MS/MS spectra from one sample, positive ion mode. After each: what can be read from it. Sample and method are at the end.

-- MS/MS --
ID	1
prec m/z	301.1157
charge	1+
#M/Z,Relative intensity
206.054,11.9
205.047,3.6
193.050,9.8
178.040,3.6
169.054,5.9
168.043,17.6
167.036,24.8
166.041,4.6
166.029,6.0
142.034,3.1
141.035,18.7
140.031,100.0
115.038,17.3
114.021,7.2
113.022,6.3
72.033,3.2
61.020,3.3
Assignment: Composition C16H17N2O4+; not identified further. This scan alone may not settle the call. Some main peaks are unassigned, so the spectrum may be mixed. RT = 1.1 min

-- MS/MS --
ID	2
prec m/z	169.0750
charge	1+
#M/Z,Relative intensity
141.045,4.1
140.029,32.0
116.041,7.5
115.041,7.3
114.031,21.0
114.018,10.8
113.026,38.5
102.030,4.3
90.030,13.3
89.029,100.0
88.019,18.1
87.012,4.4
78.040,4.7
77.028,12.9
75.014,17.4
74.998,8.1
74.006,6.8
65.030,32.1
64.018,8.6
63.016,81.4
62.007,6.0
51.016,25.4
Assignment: Composition C11H9N2+; not identified further. This scan alone may not settle the call. Some main peaks are unassigned, so the spectrum may be mixed. RT = 1.1 min

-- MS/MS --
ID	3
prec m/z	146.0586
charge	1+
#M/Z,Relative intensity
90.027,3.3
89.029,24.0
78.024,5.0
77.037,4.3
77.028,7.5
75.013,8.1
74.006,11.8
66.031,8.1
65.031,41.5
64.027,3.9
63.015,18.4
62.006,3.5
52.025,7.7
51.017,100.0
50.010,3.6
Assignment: Composition C9H8NO+; not identified further. Some main peaks are unassigned, so the spectrum may be mixed. RT = 1.1 min

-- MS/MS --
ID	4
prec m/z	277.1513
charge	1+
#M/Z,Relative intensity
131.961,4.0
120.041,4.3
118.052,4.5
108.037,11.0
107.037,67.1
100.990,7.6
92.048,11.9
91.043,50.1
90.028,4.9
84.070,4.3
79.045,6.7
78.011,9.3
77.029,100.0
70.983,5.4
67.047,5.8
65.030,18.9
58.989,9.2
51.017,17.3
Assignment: Composition C15H21N2O3+; not identified further. This scan alone may not settle the call. Some main peaks are unassigned, so the spectrum may be mixed. RT = 1.1 min

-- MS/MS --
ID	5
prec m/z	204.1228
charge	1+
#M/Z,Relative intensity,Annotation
119.034,30.9,C5H3N4+ loss of C5H11N
116.046,42.3,
93.052,35.3,
93.024,18.3,
92.026,33.9,
90.039,15.5,
89.036,35.6,
79.055,18.1,C6H7+ loss of C4H7N5
77.041,12.9,
77.012,46.3,C4HN2+ loss of C6H13N3
71.941,4.1,
67.027,47.4,C3H3N2+ loss of C7H11N3
66.009,35.0,
65.039,38.0,C5H5+ loss of C5H9N5
65.013,89.3,C3HN2+ loss of C7H13N3
55.934,23.6,
55.052,22.7,
55.029,100.0,C2H3N2+ loss of C8H11N3
53.039,16.5,C4H5+ loss of C6H9N5
Assignment: Best ion formula, uncertain: C10H14N5+. Estimated probability 0.79. RT = 1.2 min.
Possible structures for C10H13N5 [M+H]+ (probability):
0.13 3-(3-methylbut-2-enyl)-9H-purin-6-imine, CC(C)=CCn1cnc(=N)c2nc[nH]c21
0.04 6-Amino-7-(3-dimethylallyl)purine, CC(C)=CCn1cnc2ncnc(N)c21
0.83 not listed

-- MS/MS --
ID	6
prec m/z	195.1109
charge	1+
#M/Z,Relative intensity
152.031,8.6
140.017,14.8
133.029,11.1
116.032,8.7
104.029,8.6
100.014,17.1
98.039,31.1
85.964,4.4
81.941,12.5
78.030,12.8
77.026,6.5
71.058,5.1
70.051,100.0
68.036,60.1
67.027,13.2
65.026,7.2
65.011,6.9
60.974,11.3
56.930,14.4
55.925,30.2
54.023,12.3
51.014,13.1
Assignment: Best ion formula, uncertain: C10H15N2O2+. This scan alone may not settle the call. Some main peaks are unassigned, so the spectrum may be mixed. RT = 0.9 min

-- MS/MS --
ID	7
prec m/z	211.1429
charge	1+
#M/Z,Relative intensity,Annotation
71.067,10.9,
70.064,100.0,C4H8N+ loss of C7H11NO2
68.047,4.0,
56.964,3.4,
56.049,5.5,C3H6N+ loss of C8H13NO2
54.033,5.8,C3H4N+ loss of C8H15NO2
53.037,10.9,C4H5+ loss of C7H14N2O2
Assignment: [M+H]+ of C11H18N2O2; a weak lead is Cyclo(proline-leucine), CC(C)CC1NC(=O)C2CCCN2C1=O or something close to it. Likely class: Carboxylic acids and derivatives. Estimated probability 0.50. RT = 1.2 min.
Possible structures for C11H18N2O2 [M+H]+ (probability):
0.50 Cyclo(proline-leucine), CC(C)CC1NC(=O)C2CCCN2C1=O
0.50 not listed

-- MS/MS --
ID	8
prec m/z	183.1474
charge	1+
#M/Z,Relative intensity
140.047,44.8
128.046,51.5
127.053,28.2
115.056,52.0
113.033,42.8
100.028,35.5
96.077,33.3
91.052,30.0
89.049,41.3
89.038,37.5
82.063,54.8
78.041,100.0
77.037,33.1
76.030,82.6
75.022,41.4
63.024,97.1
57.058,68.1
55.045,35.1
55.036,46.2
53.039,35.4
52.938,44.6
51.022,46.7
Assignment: Best ion formula, uncertain: C10H19N2O+. This scan alone may not settle the call. Some main peaks are unassigned, so the spectrum may be mixed. RT = 1.2 min

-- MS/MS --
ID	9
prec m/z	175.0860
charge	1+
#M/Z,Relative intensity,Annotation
132.082,8.3,C9H10N+ loss of HNCO
118.053,15.7,
91.054,24.7,C7H7+ loss of C3H4N2O
91.015,11.9,
89.035,9.2,
81.039,16.5,
80.942,18.5,
80.048,20.9,C5H6N+ loss of C5H5NO
79.039,16.1,
77.995,8.9,
77.037,57.8,C6H5+ loss of C4H6N2O
76.027,14.2,
76.015,15.2,
71.928,9.1,
67.043,19.8,
66.047,8.6,
65.037,100.0,C5H5+ loss of C5H6N2O
63.020,41.1,
54.032,8.4,C3H4N+ loss of C7H7NO
53.036,21.5,
52.028,9.8,
51.022,58.6,C4H3+ loss of C6H8N2O
Assignment: Best ion formula, uncertain: C10H11N2O+. Estimated probability 0.59. RT = 0.9 min

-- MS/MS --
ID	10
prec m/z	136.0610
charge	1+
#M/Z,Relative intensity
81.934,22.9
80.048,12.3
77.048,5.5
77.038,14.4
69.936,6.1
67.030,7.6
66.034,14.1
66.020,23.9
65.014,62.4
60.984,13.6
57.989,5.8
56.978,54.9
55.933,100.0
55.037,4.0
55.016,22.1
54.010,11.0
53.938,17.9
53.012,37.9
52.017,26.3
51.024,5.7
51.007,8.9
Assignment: Composition C5H6N5+; not identified further. Some main peaks are unassigned, so the spectrum may be mixed. RT = 0.8 min

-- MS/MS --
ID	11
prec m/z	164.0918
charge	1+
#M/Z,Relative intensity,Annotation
121.051,25.1,C5H5N4+ loss of C2H5N
120.042,15.1,
117.056,8.9,
95.033,10.0,
94.038,9.9,C4H4N3+ loss of C3H6N2
89.034,9.7,
79.028,33.5,C4H3N2+ loss of C3H7N3
77.012,11.9,C4HN2+ loss of C3H9N3
69.043,10.0,C3H5N2+ loss of C4H5N3
68.035,9.1,
68.024,18.1,
67.028,55.7,C3H3N2+ loss of C4H7N3
66.020,100.0,
65.013,37.4,C3HN2+ loss of C4H9N3
63.021,8.0,
56.048,7.2,C3H6N+ loss of C4H4N4
55.027,12.1,C2H3N2+ loss of C5H7N3
53.026,20.1,
53.012,29.3,C2HN2+ loss of C5H9N3
52.019,10.8,C3H2N+ loss of C4H8N4
51.024,10.3,C4H3+ loss of C3H7N5
50.016,7.0,
Assignment: Likely 6-dimethylaminopurine, CN(C)c1ncnc2nc[nH]c12 (C7H9N5, [M+H]+). Estimated probability 0.84. RT = 0.7 min.
Possible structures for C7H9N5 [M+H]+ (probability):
0.84 6-dimethylaminopurine, CN(C)c1ncnc2nc[nH]c12
0.16 not listed

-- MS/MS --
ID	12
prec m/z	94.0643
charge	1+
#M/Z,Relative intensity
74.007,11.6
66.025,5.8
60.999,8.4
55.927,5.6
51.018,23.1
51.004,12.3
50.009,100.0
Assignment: Best ion formula, uncertain: C6H8N+. This scan alone may not settle the call. Some main peaks are unassigned, so the spectrum may be mixed. RT = 1.1 min

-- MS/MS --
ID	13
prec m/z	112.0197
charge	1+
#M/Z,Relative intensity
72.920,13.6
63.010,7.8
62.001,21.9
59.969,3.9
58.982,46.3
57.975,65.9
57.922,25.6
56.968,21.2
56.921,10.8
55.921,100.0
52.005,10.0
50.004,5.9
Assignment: Likely inorganic or metal-containing ion. This scan alone may not settle the call. Estimated probability 0.76. RT = 0.9 min

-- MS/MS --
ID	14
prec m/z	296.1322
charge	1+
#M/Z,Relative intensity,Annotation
164.091,37.1,
122.055,12.9,
121.051,36.0,
120.042,100.0,
119.032,36.3,
108.041,14.7,
107.044,10.4,C2H7N2O3+ loss of C10H11N3O
105.034,11.0,C7H5O+ loss of C5H13N5O3
95.064,9.1,
94.037,45.3,
93.030,13.2,
81.043,16.6,
81.029,15.7,
80.034,10.2,CH6NO3+
71.059,14.7,C3H7N2+
69.043,10.1,C3H5N2+
68.035,13.0,
66.032,10.2,
61.027,13.8,C2H5O2+
56.941,14.3,
55.030,16.3,C2H3N2+
55.016,31.2,
Assignment: Likely N6,N6-Dimethyladenosine, CN(C)c1ncnc2c1ncn2C1OC(CO)C(O)C1O (C12H17N5O4, [M+H]+). Estimated probability 0.79. RT = 0.8 min.
Possible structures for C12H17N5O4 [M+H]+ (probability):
0.79 N6,N6-Dimethyladenosine, CN(C)c1ncnc2c1ncn2C1OC(CO)C(O)C1O
0.03 CN(C)c1ncc2ncn(C3OC(CO)C(O)C3O)c2n1
0.18 not listed

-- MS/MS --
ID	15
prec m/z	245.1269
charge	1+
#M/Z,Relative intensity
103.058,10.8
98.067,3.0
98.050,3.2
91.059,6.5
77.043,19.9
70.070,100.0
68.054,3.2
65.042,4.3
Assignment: Ion C14H17N2O2+, likely [M+H]+ of C14H16N2O2; structure open. Some main peaks are unassigned, so the spectrum may be mixed. RT = 1.3 min

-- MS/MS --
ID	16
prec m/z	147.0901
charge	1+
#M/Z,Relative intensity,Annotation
118.060,9.3,
104.046,8.0,
102.034,8.0,C7H4N+ loss of C2H7N
92.047,5.9,
91.035,5.3,
89.040,4.9,C7H5+ loss of C2H6N2
80.048,10.4,C5H6N+ loss of C4H5N
78.042,15.3,
77.037,100.0,C6H5+ phenyl
75.019,5.9,
67.038,4.2,
66.037,5.5,
65.035,4.4,
65.022,6.1,
63.022,12.9,C5H3+ loss of C4H8N2
58.063,4.8,
55.931,4.1,
54.032,7.3,C3H4N+ loss of C6H7N
53.039,5.3,C4H5+ loss of C5H6N2
52.025,5.6,
51.022,85.5,C4H3+ loss of C5H8N2
50.014,15.6,
Assignment: Likely Dimethylbenzimidazole, Cc1cc2nc[nH]c2cc1C (C9H10N2, [M+H]+). Estimated probability 0.71. RT = 1.0 min.
Possible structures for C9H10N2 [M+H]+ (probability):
0.71 Dimethylbenzimidazole, Cc1cc2nc[nH]c2cc1C
0.29 not listed

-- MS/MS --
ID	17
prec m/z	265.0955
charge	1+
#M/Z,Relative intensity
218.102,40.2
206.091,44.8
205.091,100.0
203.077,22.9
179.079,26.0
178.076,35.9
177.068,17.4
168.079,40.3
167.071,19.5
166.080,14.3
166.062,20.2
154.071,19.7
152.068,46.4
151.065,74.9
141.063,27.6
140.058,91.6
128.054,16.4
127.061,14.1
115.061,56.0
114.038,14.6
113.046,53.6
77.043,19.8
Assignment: Best ion formula, uncertain: C16H13N2O2+. This scan alone may not settle the call. Some main peaks are unassigned, so the spectrum may be mixed. RT = 1.3 min

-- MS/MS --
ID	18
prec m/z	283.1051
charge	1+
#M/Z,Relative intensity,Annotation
219.044,4.2,
205.036,3.1,
169.043,13.3,
168.032,11.9,
167.025,28.5,
166.018,5.8,
165.018,5.0,
163.023,3.3,
142.028,5.7,
141.021,13.4,
140.020,100.0,
116.034,7.7,
115.030,28.5,
114.019,11.7,C4H4NO3+ loss of C12H11N
113.014,13.9,
105.018,4.2,
97.945,3.3,
87.005,5.8,
63.011,4.9,
59.036,4.6,
56.930,3.3,
53.027,3.1,
Assignment: Ion C16H15N2O3+, likely [M+H]+ of C16H14N2O3; structure open. Likely class: Harmala alkaloids. This scan alone may not settle the call. Estimated probability 0.87. RT = 1.0 min

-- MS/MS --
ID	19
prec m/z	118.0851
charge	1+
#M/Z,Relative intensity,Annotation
89.033,4.3,
81.048,52.4,
80.052,14.0,
79.040,9.9,
74.017,12.3,
63.019,11.5,
62.015,15.0,
61.005,13.0,
58.066,51.7,C3H8N+ loss of C2H4O2
57.058,8.4,
55.932,11.7,
51.022,100.0,C4H3+ loss of CH9NO2
50.014,74.4,
Assignment: Best ion formula, uncertain: C5H12NO2+. Estimated probability 0.67. RT = 1.0 min

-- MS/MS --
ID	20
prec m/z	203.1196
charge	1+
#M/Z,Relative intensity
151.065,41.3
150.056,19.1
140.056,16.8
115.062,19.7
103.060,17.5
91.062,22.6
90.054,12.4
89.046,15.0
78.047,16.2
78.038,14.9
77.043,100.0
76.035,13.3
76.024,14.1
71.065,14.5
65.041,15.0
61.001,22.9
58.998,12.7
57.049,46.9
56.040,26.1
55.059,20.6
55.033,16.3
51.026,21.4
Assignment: No confident formula. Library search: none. RT = 1.3 min

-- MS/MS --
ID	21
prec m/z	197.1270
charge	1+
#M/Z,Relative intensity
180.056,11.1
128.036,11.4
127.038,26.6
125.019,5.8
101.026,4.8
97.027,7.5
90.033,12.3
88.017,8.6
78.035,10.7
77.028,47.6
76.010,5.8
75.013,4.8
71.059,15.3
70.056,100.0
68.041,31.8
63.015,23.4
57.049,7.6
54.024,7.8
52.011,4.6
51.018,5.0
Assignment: Best ion formula, uncertain: C10H17N2O2+. This scan alone may not settle the call. Some main peaks are unassigned, so the spectrum may be mixed. RT = 1.1 min

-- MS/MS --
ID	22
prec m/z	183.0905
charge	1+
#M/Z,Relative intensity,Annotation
155.064,4.9,
140.048,9.7,C10H6N+ loss of C2H5N
128.058,15.4,
127.053,18.3,C10H7+ loss of C2H4N2
126.043,5.5,
125.038,5.6,
115.055,56.5,C9H7+ loss of C3H4N2
114.044,12.3,
113.035,10.9,
102.046,8.7,
90.041,6.7,
90.031,7.0,
89.037,100.0,C7H5+ loss of C5H6N2
88.028,22.8,
87.022,7.8,
77.037,50.6,C6H5+ loss of C6H6N2
76.029,4.9,
75.021,7.1,
74.014,6.0,
65.038,35.2,C5H5+ loss of C7H6N2
63.022,75.2,C5H3+ loss of C7H8N2
51.022,17.4,C4H3+ loss of C8H8N2
Assignment: Tentatively Harman, Cc1nccc2c1[nH]c1ccccc12 (C12H10N2, [M+H]+). Estimated probability 0.53. RT = 1.2 min.
Possible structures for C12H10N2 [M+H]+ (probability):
0.53 Harman, Cc1nccc2c1[nH]c1ccccc12
0.03 Marinoquinoline A, Cc1nc2ccccc2c2cc[nH]c12
0.44 not listed

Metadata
Species: Antarctic bacteria
MS platform: Agilent QTOF
Preparation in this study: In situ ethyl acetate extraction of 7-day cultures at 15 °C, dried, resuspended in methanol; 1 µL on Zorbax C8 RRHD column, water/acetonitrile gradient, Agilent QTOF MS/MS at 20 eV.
Run details: medium: IMA
Project: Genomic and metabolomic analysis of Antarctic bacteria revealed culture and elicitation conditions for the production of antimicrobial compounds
